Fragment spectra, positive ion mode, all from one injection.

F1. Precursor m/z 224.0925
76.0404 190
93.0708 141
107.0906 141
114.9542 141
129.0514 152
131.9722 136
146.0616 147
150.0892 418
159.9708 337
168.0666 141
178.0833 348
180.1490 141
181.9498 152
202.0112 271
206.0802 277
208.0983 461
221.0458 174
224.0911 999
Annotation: Likely formula C11H13NO4 ([M+H]+, ion C11H14NO4+). It comes off at 238 s.

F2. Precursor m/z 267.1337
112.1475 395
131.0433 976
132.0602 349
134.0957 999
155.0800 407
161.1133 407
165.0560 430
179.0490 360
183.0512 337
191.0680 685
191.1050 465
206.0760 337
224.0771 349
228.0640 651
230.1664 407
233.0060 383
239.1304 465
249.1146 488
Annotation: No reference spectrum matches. No confident formula. It comes off at 251 s.

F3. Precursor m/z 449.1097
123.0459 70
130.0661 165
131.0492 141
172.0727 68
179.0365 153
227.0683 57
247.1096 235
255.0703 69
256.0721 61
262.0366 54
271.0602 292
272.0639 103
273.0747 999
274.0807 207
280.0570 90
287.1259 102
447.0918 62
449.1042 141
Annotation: Ion formula probably C21H21O11+. Confidence 0.89. It comes off at 252 s.
Assigned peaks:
m/z 131.0492 C9H7O+
m/z 271.0602 C15H11O5+ (C6H10O6 lost)
m/z 273.0747 C15H13O5+ (C6H8O6 lost)
m/z 287.1259 C17H19O4+ (C4H2O7 lost)
m/z 449.1042 C21H21O11+ (precursor)

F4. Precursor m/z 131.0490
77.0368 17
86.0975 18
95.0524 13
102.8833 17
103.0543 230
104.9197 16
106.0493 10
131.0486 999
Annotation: Composition C9H7O+; not identified further. A better scan would help confirm this. Confidence 0.94. It comes off at 255 s.
Possible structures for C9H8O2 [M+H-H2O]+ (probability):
Cinnamic acid, O=C(O)C=Cc1ccccc1: 0.17
none of these: 0.83
Assigned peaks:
m/z 103.0543 C8H7+ (CO lost)
m/z 131.0486 C9H7O+ (precursor)

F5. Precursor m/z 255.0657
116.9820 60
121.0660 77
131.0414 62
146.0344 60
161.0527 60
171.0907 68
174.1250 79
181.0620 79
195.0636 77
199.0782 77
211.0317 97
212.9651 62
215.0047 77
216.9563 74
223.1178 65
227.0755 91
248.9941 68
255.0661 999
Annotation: Ion formula probably C15H11O4+. It comes off at 259 s.

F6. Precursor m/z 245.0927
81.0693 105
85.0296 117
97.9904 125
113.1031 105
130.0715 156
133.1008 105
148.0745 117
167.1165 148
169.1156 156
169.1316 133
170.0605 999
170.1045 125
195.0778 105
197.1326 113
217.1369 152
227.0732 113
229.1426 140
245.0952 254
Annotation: Ion formula probably C13H13N2O3+. Confidence 0.58. It comes off at 260 s.
Possible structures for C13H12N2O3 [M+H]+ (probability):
Indolyl-3-acryloylglycine, O=C(O)CNC(=O)C=Cc1c[nH]c2ccccc12: 0.20
none of these: 0.80
Assigned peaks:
m/z 81.0693 C6H9+ (C7H4N2O3 lost)
m/z 85.0296 C4H5O2+ (C9H8N2O lost)
m/z 133.1008 C10H13+ (C3N2O3 lost)
m/z 148.0745 C9H10NO+ (C4H3NO2 lost)
m/z 170.0605 C11H8NO+ (C2H5NO2 lost)
m/z 195.0778 C9H11N2O3+ (C4H2 lost)

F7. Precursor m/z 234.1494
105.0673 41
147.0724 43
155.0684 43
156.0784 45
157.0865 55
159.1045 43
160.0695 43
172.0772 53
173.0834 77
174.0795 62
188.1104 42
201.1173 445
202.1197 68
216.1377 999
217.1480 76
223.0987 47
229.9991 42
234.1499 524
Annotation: Composition C14H20NO2+; not identified further. Likely class: Indoles and derivatives. A better scan would help confirm this. Confidence 0.97. It comes off at 261 s.
Assigned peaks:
m/z 216.1377 C14H18NO+ (H2O lost)
m/z 234.1499 C14H20NO2+ (precursor)

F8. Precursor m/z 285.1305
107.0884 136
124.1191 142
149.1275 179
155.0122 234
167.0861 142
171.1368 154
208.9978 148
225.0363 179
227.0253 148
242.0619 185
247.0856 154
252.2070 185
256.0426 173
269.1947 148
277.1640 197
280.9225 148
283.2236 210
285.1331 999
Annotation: Ion formula probably C12H22NaO6+. Another ion of the same compound would help confirm this. It comes off at 262 s.

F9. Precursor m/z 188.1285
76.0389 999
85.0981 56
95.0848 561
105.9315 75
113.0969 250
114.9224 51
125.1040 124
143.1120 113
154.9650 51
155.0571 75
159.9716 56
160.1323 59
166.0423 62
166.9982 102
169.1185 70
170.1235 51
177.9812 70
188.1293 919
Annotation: Likely formula C9H17NO3 ([M+H]+, ion C9H18NO3+). A better scan would help confirm this. Confidence 0.88. It comes off at 264 s.
Possible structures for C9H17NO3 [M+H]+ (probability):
N-Heptanoylglycine, CCCCCCC(=O)NCC(=O)O: 0.35
none of these: 0.65
Assigned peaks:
m/z 76.0389 C2H6NO2+ (C7H12O lost)
m/z 95.0848 C7H11+ (C2H7NO3 lost)
m/z 113.0969 C7H13O+ (C2H5NO2 lost)
m/z 160.1323 C8H18NO2+ (CO lost)
m/z 188.1293 C9H18NO3+ (precursor)

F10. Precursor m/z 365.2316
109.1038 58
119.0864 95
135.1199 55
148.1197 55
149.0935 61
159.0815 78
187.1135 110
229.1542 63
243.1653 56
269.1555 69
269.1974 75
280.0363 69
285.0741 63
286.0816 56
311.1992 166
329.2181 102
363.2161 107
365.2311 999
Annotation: Likely formula C21H32O5 ([M+H]+, ion C21H33O5+). It comes off at 265 s.

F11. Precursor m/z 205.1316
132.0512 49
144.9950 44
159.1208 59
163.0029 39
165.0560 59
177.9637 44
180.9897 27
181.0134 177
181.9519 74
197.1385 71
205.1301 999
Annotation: Composition C10H18N2NaO+; not identified further. Another ion of the same compound would help confirm this. It comes off at 272 s.

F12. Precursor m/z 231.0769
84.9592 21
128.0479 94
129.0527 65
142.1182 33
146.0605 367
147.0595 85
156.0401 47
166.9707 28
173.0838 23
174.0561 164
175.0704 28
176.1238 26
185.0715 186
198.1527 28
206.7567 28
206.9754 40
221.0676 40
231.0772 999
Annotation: Likely formula C12H10N2O3 ([M+H]+, ion C12H11N2O3+). Likely class: Carboxylic acids and derivatives. A better scan would help confirm this. Confidence 0.93. It comes off at 278 s.
Possible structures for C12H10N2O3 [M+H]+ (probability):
2-(quinoline-2-carbonylamino)acetic acid, O=C(O)CNC(=O)c1ccc2ccccc2n1: 0.41
2-(isoquinoline-1-carbonylamino)acetic acid, O=C(O)CNC(=O)c1nccc2ccccc12 (in silico): 0.07
none of these: 0.52
Assigned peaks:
m/z 146.0605 C9H8NO+ (C3H3NO2 lost)
m/z 174.0561 C10H8NO2+ (C2H3NO lost)
m/z 185.0715 C11H9N2O+ (CH2O2 lost)
m/z 231.0772 C12H11N2O3+ (precursor)

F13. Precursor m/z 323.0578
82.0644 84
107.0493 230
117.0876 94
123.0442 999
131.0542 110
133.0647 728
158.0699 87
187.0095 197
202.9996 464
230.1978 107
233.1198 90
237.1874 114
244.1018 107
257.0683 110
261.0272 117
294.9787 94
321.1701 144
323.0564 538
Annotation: Likely formula C15H14O6S ([M+H]+, ion C15H15O6S+). Confidence 0.89. It comes off at 279 s.
Possible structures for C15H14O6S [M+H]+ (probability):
O=S(=O)(O)Oc1ccc(C2COc3cc(O)ccc3C2)cc1: 0.37
none of these: 0.63
Assigned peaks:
m/z 107.0493 C7H7O+
m/z 123.0442 C7H7O2+
m/z 133.0647 C9H9O+ (C6H6O5S lost)
m/z 202.9996 C7H7O5S+ (C8H8O lost)
m/z 323.0564 C15H15O6S+ (precursor)

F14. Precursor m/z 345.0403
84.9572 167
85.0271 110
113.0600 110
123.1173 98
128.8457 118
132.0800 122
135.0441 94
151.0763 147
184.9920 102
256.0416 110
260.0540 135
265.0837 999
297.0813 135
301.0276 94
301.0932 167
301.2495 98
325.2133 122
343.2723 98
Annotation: Likely formula C15H14O6S ([M+Na]+, ion C15H14NaO6S+). Another ion of the same compound would help confirm this. Confidence 0.83. It comes off at 279 s.
Assigned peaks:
m/z 113.0600 C6H9O2+
m/z 135.0441 C8H7O2+
m/z 151.0763 C9H11O2+ (C6H3NaO4S lost)
m/z 265.0837 C15H14NaO3+ (SO3 lost)

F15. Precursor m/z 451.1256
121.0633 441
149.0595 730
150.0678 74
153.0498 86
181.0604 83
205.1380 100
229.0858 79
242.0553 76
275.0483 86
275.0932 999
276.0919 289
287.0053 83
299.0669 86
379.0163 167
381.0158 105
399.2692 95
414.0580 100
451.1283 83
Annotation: Ion formula probably C21H23O11+. A better scan would help confirm this. Confidence 0.90. It comes off at 280 s.
Assigned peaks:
m/z 149.0595 C9H9O2+
m/z 229.0858 C14H13O3+
m/z 275.0932 C15H15O5+ (C6H8O6 lost)
m/z 287.0053 C10H7O10+ (C11H16O lost)
m/z 451.1283 C21H23O11+ (precursor)

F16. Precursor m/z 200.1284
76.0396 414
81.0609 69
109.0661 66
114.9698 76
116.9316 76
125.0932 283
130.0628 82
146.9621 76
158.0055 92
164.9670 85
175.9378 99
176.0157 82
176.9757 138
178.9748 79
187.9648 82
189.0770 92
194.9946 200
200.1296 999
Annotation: Ion formula probably C10H18NO3+. It comes off at 282 s.

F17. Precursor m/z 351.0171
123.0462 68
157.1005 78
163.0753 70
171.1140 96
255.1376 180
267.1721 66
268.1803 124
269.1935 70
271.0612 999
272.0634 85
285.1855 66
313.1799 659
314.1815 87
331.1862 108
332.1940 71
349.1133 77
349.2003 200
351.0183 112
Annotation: Ion formula probably C15H11O8S+. Some main peaks are unassigned, so the spectrum may be mixed. It comes off at 285 s.

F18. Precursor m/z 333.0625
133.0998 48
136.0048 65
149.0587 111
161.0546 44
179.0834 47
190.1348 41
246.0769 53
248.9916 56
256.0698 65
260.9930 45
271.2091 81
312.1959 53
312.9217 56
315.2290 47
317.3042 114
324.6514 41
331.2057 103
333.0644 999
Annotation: Composition C12H14N4NaO4S+; not identified further. Another ion of the same compound would help confirm this. It comes off at 290 s.

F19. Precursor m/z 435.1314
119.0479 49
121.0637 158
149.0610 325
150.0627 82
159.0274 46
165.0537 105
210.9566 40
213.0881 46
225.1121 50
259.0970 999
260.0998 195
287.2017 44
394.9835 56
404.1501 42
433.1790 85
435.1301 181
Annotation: Likely formula C21H22O10 ([M+H]+, ion C21H23O10+). A better scan would help confirm this. Confidence 0.76. It comes off at 291 s.
Possible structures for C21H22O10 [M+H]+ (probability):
CC(C(=O)c1ccc(OC2OC(C(=O)O)C(O)C(O)C2O)cc1O)c1ccc(O)cc1: 0.17
none of these: 0.83
Assigned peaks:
m/z 119.0479 C8H7O+
m/z 121.0637 C8H9O+
m/z 149.0610 C9H9O2+
m/z 159.0274 C6H7O5+
m/z 165.0537 C9H9O3+
m/z 225.1121 C12H17O4+
m/z 259.0970 C15H15O4+ (C6H8O6 lost)
m/z 435.1301 C21H23O10+ (precursor)

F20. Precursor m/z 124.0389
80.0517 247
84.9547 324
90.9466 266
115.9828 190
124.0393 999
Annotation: Ion formula probably C6H6NO2+. It comes off at 296 s.

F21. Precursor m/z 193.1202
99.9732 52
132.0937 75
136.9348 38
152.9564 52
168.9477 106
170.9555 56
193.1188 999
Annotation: Composition C10H18NaO2+; not identified further. Another ion of the same compound would help confirm this. It comes off at 301 s.

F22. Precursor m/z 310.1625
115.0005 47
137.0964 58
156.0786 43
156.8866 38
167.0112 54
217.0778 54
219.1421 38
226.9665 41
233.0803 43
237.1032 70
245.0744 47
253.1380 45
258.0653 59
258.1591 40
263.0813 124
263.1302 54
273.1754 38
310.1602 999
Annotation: Composition C14H25NNaO5+; not identified further. Another ion of the same compound would help confirm this. It comes off at 302 s.

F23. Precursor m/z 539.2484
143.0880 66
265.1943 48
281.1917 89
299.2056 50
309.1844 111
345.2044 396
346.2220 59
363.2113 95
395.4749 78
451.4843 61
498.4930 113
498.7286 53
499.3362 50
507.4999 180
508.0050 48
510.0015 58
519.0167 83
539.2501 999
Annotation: Ion formula probably C27H39O11+. It comes off at 304 s.

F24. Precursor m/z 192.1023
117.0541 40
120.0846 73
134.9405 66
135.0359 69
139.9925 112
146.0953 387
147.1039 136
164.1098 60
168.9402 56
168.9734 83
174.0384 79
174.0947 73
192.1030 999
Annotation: Composition C11H14NO2+; not identified further. It comes off at 306 s.

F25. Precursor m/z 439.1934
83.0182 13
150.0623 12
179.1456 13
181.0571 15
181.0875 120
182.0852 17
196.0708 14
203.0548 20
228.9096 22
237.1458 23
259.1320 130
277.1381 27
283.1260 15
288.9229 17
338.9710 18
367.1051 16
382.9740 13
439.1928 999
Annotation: Ion formula probably C20H32NaO9+. It comes off at 317 s.

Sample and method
Organism or sample type: Mus musculus
Acquired on: Bruker impact HD (Q-TOF)
Preparation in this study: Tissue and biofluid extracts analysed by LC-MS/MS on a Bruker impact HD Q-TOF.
Material: urine
Time: embryonic day 17.5
Treatment: poly(I:C) (maternal immune stimulation)
Study: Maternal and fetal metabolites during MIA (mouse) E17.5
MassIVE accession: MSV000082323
